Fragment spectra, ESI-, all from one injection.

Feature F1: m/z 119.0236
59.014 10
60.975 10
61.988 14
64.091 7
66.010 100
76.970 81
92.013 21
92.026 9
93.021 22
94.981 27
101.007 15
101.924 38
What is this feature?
Low-mass fragments fit 59.014 C2H3O2-. The spectrum may be mixed. tR 1.9 min. Collision energy 40.

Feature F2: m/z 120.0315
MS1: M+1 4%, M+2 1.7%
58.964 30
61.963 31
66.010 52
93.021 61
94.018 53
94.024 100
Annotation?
Ion C4H2N5-, likely [M-H]- of C4H3N5; structure open. Some main peaks are unassigned, so the spectrum may be mixed. tR 1.9 min. Collision energy 40.

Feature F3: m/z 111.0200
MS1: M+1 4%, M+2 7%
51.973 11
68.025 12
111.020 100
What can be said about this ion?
The ion is C4H3N2O2-. This scan alone may not settle the call. tR 1.9 min. Collision energy 30.

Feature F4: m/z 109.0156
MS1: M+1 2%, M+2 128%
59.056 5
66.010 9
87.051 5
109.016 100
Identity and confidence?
Ion C3HN4O-, likely [M-H]- of C3H2N4O; structure open. tR 1.9 min. Collision energy 40.

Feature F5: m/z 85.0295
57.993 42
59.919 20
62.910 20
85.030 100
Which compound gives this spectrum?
Ion formula probably C4H5O2-. The spectrum may be mixed. tR 1.9 min. Collision energy 10.

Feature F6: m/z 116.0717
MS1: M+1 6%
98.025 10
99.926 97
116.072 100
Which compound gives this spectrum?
Ion C5H10NO2-, likely [M-H]- of C5H11NO2; structure open. tR 1.9 min. Collision energy 30.

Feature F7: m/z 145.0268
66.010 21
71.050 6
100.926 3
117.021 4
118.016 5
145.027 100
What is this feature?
Ion C5HN6-, likely [M-H]- of C5H2N6; structure open. The spectrum may be mixed. tR 1.9 min. Collision energy 40.

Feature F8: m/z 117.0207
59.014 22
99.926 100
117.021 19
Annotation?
Ion formula probably C5HN4-. Possibly formed in the source. The spectrum may be mixed. tR 1.9 min. Collision energy 40.

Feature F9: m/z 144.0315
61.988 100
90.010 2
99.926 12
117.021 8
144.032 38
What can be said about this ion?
Ion formula probably C6H2N5-. Some main peaks are unassigned, so the spectrum may be mixed. The spectrum may be mixed. tR 1.9 min. Collision energy 40.

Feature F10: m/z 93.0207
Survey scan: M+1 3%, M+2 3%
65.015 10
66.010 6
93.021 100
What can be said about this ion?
Ion C3HN4-, likely [M-H]- of C3H2N4; structure open. tR 2.0 min. Collision energy 40.

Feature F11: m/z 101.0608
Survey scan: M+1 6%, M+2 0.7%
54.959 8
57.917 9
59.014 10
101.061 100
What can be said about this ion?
Ion C5H9O2-, likely [M-H]- of C5H10O2; structure open. tR 2.0 min. Collision energy 50.

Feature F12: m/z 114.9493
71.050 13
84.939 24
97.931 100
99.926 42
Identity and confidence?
Likely inorganic or metal-containing ion. The spectrum may be mixed. tR 2.0 min. Collision energy 40.

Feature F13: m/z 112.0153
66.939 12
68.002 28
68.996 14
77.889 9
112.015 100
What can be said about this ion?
Ion C3H2N3O2-, likely [M-H]- of C3H3N3O2; structure open. The spectrum may be mixed. tR 2.0 min. Collision energy 40.

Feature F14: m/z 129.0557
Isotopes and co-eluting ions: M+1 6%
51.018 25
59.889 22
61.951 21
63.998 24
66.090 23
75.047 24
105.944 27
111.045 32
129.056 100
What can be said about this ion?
The ion is C6H9O3-. tR 2.0 min. Collision energy 30.

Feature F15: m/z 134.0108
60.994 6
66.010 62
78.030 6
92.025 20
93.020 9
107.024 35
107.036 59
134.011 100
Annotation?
Unassigned. The spectrum may be mixed. tR 2.0 min. Collision energy 40.

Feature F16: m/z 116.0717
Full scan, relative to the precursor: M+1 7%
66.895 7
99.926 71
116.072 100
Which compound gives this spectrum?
The ion is C5H10NO2-. This scan alone may not settle the call. tR 2.0 min. Collision energy 30.

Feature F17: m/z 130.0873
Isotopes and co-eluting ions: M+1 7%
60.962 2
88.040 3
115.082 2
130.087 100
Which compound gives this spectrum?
The ion is C6H12NO2-. tR 2.0 min. Collision energy 20.

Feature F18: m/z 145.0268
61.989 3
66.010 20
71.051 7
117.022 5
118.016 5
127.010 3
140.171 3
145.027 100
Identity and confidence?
No annotation. The spectrum may be mixed. tR 2.0 min. Collision energy 40.

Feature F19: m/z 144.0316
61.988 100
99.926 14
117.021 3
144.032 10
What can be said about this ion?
Ion formula probably C6H2N5-. Some main peaks are unassigned, so the spectrum may be mixed. The spectrum may be mixed. tR 2.0 min. Collision energy 40.

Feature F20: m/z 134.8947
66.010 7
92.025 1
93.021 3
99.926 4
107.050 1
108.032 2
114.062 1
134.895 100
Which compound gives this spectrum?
No annotation. tR 2.0 min. Collision energy 40.

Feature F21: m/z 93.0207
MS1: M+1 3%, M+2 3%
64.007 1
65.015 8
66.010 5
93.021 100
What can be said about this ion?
Ion C3HN4-, likely [M-H]- of C3H2N4; structure open. tR 2.0 min. Collision energy 40.

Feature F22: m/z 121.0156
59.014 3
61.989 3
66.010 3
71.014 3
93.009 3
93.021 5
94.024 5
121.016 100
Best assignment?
Ion formula probably C4HN4O-. This scan alone may not settle the call. The spectrum may be mixed. tR 2.1 min. Collision energy 40.

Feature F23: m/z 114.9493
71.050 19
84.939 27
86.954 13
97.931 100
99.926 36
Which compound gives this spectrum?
Likely inorganic or metal-containing ion. The spectrum may be mixed. tR 2.1 min. Collision energy 40.

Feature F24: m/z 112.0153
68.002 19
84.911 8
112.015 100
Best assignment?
Ion C3H2N3O2-, likely [M-H]- of C3H3N3O2; structure open. This scan alone may not settle the call. The spectrum may be mixed. tR 2.1 min. Collision energy 40.
Peaks:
  68.002 C2N2O-•
  112.015 C3H2N3O2- precursor
Ranked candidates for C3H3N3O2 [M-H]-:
  Nitroimidazole, O=[N+]([O-])c1ncc[nH]1 28%
  none of these 72%

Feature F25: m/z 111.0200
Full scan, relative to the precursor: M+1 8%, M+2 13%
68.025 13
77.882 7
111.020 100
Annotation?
Ion formula probably C4H3N2O2-. This scan alone may not settle the call. tR 2.1 min. Collision energy 30.

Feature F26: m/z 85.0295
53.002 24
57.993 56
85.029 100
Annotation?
The ion is C4H5O2-. Another ion of the same compound would help confirm this. The spectrum may be mixed. tR 2.1 min. Collision energy 10.

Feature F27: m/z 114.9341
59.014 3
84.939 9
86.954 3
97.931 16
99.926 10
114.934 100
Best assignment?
Likely inorganic or metal-containing ion. tR 2.1 min. Collision energy 40.

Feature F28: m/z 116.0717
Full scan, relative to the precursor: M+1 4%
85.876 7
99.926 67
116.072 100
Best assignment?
The ion is C5H10NO2-. This scan alone may not settle the call. tR 2.1 min. Collision energy 30.

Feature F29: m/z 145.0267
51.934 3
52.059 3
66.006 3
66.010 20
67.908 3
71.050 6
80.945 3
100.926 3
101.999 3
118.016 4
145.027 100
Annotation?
The ion is C5HN6-. This scan alone may not settle the call. The spectrum may be mixed. tR 2.1 min. Collision energy 40.

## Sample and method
Mass spectrometer: Thermo Orbitrap Exploris 120
Sample metadata: run type: pooled QC; material: Colon; chromatography: HILIC; Atlantis Premier BEH Z-HILIC Column (2.1 × 100 mm, 1.7 μm)
Study: Metabolic Flux Analysis of Glycolysis and the Pentose Phosphate Pathway Using U-¹³C-Glucose Stable Isotope Tracing in WT type and TIGAR-knockout HIEC-6 cells
Accession: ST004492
